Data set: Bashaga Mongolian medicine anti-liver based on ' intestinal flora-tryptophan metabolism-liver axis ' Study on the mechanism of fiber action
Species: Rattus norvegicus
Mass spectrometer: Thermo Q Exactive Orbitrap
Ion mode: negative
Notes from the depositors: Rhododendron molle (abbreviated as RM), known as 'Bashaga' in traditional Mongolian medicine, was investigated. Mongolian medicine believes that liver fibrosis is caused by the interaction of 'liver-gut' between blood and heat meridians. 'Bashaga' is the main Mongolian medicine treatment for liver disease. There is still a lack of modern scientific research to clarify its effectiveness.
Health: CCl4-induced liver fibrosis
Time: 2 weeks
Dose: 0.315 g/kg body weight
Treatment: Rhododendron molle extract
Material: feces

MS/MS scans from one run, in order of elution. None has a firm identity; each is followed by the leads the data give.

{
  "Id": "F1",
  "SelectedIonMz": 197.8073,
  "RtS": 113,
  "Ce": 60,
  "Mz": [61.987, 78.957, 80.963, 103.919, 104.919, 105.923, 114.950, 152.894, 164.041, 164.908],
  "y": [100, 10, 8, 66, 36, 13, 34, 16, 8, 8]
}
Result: Reads as inorganic or metal-containing ion.

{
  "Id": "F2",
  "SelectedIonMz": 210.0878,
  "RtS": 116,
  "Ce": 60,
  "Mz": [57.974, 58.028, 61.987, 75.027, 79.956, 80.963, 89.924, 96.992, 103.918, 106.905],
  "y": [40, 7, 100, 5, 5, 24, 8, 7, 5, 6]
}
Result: Reads as inorganic or metal-containing ion. A better scan would help confirm this. The spectrum may be mixed.

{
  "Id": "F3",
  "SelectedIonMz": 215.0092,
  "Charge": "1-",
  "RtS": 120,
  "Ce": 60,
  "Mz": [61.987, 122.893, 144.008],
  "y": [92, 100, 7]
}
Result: Reads as inorganic or metal-containing ion.

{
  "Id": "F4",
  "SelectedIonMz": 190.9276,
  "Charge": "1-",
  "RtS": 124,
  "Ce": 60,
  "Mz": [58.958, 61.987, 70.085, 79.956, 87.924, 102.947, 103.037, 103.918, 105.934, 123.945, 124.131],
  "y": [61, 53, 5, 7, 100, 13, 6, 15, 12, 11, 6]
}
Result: Reads as inorganic or metal-containing ion.

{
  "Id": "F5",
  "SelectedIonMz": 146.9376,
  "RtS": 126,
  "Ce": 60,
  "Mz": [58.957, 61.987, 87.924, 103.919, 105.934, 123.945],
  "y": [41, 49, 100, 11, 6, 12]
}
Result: Reads as inorganic or metal-containing ion.

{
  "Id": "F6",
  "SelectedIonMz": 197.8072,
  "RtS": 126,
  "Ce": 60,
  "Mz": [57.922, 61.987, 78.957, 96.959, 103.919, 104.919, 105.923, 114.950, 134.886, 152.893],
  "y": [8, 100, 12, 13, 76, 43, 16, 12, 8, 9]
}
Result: Reads as inorganic or metal-containing ion.

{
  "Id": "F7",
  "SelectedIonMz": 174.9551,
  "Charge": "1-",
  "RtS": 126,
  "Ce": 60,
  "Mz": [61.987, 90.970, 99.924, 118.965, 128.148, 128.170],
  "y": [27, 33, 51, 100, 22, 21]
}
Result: Reads as inorganic or metal-containing ion.

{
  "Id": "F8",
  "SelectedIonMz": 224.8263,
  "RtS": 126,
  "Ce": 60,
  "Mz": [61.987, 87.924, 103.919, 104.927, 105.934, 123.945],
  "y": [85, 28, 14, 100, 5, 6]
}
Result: Reads as inorganic or metal-containing ion.

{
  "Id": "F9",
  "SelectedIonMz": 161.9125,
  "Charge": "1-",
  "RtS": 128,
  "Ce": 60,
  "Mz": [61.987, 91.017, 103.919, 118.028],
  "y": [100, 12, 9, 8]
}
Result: Reads as inorganic or metal-containing ion. A better scan would help confirm this.

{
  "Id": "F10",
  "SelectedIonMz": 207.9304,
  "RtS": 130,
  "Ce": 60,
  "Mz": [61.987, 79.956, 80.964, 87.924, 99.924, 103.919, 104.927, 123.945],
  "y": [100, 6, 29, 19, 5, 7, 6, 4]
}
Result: Reads as inorganic or metal-containing ion.

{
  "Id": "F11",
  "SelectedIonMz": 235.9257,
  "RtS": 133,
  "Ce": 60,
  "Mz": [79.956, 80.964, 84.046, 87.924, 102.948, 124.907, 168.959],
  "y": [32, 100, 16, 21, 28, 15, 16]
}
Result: Reads as inorganic or metal-containing ion.

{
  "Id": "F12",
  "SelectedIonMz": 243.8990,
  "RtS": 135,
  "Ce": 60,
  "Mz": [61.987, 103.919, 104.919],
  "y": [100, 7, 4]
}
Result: Reads as inorganic or metal-containing ion. A better scan would help confirm this.

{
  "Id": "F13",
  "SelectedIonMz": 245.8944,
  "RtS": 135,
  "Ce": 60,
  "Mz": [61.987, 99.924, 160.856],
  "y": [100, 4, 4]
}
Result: Reads as inorganic or metal-containing ion.

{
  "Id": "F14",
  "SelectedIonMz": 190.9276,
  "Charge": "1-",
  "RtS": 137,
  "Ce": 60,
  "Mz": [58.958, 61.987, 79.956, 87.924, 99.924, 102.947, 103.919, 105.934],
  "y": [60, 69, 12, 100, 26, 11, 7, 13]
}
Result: Reads as inorganic or metal-containing ion.

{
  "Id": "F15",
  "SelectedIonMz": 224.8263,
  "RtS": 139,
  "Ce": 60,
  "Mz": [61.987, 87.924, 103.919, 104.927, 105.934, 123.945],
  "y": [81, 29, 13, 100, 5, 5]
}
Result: Reads as inorganic or metal-containing ion.

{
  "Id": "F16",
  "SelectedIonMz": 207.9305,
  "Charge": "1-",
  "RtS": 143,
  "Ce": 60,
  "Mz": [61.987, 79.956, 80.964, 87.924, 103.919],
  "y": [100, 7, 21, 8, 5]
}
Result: Reads as inorganic or metal-containing ion.

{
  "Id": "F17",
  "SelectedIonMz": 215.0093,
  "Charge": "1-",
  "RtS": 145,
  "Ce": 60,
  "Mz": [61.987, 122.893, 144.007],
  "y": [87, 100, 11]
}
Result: Reads as inorganic or metal-containing ion.

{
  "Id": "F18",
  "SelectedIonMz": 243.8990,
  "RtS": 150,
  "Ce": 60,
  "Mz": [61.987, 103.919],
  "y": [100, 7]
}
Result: Reads as inorganic or metal-containing ion.

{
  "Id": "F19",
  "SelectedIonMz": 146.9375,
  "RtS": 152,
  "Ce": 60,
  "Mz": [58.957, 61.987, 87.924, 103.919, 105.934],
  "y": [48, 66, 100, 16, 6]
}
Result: Reads as inorganic or metal-containing ion.
